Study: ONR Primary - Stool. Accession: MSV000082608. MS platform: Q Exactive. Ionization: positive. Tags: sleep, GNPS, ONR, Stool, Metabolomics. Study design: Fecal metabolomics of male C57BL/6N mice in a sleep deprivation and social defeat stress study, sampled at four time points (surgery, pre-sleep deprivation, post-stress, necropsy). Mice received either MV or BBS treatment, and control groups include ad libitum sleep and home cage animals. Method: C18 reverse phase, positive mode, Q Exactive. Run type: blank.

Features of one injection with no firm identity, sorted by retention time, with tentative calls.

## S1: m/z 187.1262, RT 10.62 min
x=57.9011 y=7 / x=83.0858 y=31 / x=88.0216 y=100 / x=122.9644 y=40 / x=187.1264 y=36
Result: Tentatively 3-cyclohexyl-1,1-dimethylthiourea, CN(C)C(=S)NC1CCCCC1 or a related isomer (C9H18N2S, [M+H]+). (p = 0.51).
Ranked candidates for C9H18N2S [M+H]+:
- 3-cyclohexyl-1,1-dimethylthiourea, CN(C)C(=S)NC1CCCCC1: 0.37
- something else: 0.63
Peak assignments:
- 187.1264 precursor
- 88.0216 C3H6NS+ loss of C6H13N
- 83.0858 C6H11+ loss of C3H8N2S

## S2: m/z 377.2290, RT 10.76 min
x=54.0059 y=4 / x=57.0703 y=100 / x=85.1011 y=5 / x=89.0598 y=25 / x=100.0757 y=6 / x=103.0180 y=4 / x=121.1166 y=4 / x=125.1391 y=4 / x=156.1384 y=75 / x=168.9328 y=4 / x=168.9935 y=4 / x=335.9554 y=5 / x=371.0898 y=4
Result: Formula candidates: C17H33N2O7+ 0.10. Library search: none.

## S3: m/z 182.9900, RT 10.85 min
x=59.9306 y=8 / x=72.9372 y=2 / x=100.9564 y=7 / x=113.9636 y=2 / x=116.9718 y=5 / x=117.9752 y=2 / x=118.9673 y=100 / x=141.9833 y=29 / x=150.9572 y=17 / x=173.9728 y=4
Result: Reads as inorganic or metal-containing ion. (p = 0.80)

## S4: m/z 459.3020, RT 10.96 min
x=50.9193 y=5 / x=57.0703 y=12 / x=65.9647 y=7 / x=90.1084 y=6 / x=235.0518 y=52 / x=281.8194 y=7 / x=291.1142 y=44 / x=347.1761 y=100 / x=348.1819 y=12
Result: Ion C28H44O3P+, likely [M+H]+ of C28H43O3P; structure open. Class: Benzene and substituted derivatives. (p = 0.89).
Ranked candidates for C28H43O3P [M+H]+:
- bis(2,4-ditert-butylphenyl) hydrogen phosphite, CC(C)(C)c1ccc(OP(O)Oc2ccc(C(C)(C)C)cc2C(C)(C)C)c(C(C)(C)C)c1: 0.30
- bis(3,5-ditert-butylphenyl) hydrogen phosphite, CC(C)(C)c1cc(OP(O)Oc2cc(C(C)(C)C)cc(C(C)(C)C)c2)cc(C(C)(C)C)c1: 0.03
- bis(3,4-ditert-butylphenyl) hydrogen phosphite, CC(C)(C)c1ccc(OP(O)Oc2ccc(C(C)(C)C)c(C(C)(C)C)c2)cc1C(C)(C)C: 0.03
- something else: 0.64
Peak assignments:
- 347.1761 C20H28O3P+ loss of C8H16
- 291.1142 C16H20O3P+ loss of C12H24
- 235.0518 C12H12O3P+
- 57.0703 C4H9+

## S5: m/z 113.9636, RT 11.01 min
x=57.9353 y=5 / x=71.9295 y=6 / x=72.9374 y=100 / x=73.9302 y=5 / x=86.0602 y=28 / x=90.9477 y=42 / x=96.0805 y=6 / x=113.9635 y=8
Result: Probably not a sample metabolite as such: iron adduct ion, FeC2H4NO+. (p = 0.97)

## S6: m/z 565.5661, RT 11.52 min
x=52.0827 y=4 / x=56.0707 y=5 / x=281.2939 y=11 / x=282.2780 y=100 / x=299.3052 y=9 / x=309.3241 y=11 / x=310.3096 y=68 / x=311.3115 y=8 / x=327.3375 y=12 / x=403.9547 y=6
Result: Tentatively N-[2-(hexadecanoylamino)ethyl]octadecanamide, CCCCCCCCCCCCCCCCCC(=O)NCCNC(=O)CCCCCCCCCCCCCCC or a related isomer (C36H72N2O2, [M+H]+). Class: Fatty Acyls. (p = 0.52).
Ranked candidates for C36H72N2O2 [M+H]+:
- N-[2-(hexadecanoylamino)ethyl]octadecanamide, CCCCCCCCCCCCCCCCCC(=O)NCCNC(=O)CCCCCCCCCCCCCCC: 0.43
- something else: 0.57
Peak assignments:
- 327.3375 C20H43N2O+
- 310.3096 C20H40NO+
- 299.3052 C18H39N2O+
- 282.2780 C18H36NO+
- 281.2939 C18H37N2+

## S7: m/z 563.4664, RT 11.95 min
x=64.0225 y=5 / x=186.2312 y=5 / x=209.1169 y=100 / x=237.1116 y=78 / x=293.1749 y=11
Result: The ion is C35H63O5+. This scan alone may not settle the call. (p = 0.96).
Peak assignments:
- 293.1749 C17H25O4+
- 237.1116 C13H17O4+
- 209.1169 C12H17O3+

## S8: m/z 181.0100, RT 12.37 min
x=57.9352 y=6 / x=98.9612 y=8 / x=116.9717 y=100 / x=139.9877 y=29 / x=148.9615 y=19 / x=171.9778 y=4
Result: Reads as inorganic or metal-containing ion. (p = 0.80)
